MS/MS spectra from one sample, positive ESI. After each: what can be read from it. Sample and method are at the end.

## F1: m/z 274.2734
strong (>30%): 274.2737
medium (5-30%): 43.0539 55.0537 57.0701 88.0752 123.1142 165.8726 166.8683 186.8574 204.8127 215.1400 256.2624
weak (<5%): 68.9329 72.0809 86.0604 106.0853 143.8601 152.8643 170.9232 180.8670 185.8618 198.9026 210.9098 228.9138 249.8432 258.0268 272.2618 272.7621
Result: The ion is C16H36NO2+.

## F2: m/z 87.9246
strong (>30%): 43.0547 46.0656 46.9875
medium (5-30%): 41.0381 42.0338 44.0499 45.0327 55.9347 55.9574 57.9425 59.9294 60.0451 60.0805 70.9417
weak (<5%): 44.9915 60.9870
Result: No formula scored well. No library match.

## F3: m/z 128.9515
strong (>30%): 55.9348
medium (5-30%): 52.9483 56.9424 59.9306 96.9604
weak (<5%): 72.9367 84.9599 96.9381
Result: Reads as inorganic or metal-containing ion. Confidence 0.80.

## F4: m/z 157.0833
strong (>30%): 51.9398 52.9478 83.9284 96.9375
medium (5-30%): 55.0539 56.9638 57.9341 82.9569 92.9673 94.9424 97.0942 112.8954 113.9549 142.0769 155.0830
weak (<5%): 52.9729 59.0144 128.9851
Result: Reads as inorganic or metal-containing ion. Confidence 0.80.

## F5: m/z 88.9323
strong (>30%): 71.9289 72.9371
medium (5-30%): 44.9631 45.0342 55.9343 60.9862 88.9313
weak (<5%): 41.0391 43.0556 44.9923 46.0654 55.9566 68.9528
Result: Reads as inorganic or metal-containing ion. Confidence 0.80.

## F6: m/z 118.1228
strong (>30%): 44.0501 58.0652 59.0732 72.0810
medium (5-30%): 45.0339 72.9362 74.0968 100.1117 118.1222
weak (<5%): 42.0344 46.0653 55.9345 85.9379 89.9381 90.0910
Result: [M+H]+ of C6H15NO, probably N,N-Diethylethanolamine, CCN(CC)CCO. Confidence 0.80.
Ranked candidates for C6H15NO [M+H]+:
- N,N-Diethylethanolamine, CCN(CC)CCO: 0.80
- other: 0.20
Fragment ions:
- 44.0501 C2H6N+ loss of C4H10O
- 45.0339 C2H5O+ loss of C4H11N
- 46.0653 C2H8N+ loss of C4H8O
- 58.0652 C3H8N+ loss of C3H8O
- 72.0810 C4H10N+ loss of C2H6O
- 74.0968 C4H12N+ loss of C2H4O
- 100.1117 C6H14N+ loss of H2O
- 118.1222 C6H16NO+ precursor

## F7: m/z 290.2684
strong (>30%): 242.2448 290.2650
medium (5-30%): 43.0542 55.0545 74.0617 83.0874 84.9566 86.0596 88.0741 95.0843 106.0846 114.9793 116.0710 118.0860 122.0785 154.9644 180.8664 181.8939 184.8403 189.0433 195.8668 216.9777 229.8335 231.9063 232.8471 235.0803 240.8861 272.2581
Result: Precursor loses H2O to 272.2581. By mass alone: 118.0860 C5H12NO2+, 86.0596 C4H8NO+, 55.0545 C4H7+, 43.0542 C3H7+. No formula scored well. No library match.

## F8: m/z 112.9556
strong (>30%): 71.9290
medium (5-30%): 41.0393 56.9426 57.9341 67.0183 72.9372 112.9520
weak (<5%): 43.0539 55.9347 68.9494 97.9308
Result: Reads as inorganic or metal-containing ion. Confidence 0.80.

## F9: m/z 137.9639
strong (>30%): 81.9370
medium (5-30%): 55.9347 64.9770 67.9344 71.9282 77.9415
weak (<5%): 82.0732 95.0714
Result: Reads as inorganic or metal-containing ion. Confidence 0.80.

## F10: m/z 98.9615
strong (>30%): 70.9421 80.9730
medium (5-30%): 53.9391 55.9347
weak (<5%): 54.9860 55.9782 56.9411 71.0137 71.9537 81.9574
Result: Reads as inorganic or metal-containing ion. Confidence 0.80.

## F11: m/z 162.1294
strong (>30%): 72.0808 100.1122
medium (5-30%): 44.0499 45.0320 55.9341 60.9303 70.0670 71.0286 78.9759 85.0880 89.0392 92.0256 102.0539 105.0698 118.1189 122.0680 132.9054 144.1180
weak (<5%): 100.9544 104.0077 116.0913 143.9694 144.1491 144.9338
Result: Precursor loses H2O to 144.1180. By mass alone: 105.0698 C8H9+, 100.1122 C6H14N+, 89.0392 C7H5+, 72.0808 C4H10N+, 44.0499 C2H6N+. No formula scored well. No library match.

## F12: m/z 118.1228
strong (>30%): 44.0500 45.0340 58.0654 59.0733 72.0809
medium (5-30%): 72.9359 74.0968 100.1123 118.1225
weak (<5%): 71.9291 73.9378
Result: [M+H]+ of C6H15NO, probably N,N-Diethylethanolamine, CCN(CC)CCO. Confidence 0.80.
Ranked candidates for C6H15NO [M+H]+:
- N,N-Diethylethanolamine, CCN(CC)CCO: 0.80
- other: 0.20
Fragment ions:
- 44.0500 C2H6N+ loss of C4H10O
- 45.0340 C2H5O+ loss of C4H11N
- 58.0654 C3H8N+ loss of C3H8O
- 72.0809 C4H10N+ loss of C2H6O
- 74.0968 C4H12N+ loss of C2H4O
- 100.1123 C6H14N+ loss of H2O
- 118.1225 C6H16NO+ precursor

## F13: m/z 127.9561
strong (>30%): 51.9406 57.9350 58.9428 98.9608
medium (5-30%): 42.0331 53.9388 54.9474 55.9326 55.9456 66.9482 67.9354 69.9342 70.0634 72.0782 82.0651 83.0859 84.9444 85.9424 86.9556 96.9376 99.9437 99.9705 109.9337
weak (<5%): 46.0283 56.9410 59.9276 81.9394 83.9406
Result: Reads as inorganic or metal-containing ion. Confidence 0.80.

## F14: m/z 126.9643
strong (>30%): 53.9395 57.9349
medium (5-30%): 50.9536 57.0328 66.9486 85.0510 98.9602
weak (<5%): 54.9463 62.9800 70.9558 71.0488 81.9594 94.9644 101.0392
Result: Reads as inorganic or metal-containing ion. Confidence 0.80.

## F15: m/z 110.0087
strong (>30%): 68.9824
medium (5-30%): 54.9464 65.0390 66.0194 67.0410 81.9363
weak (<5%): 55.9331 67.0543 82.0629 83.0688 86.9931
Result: Reads as inorganic or metal-containing ion. Confidence 0.80.

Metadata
Organism: Homo sapiens
Mass spectrometer: 6545 Q-TOF LC/MS
Study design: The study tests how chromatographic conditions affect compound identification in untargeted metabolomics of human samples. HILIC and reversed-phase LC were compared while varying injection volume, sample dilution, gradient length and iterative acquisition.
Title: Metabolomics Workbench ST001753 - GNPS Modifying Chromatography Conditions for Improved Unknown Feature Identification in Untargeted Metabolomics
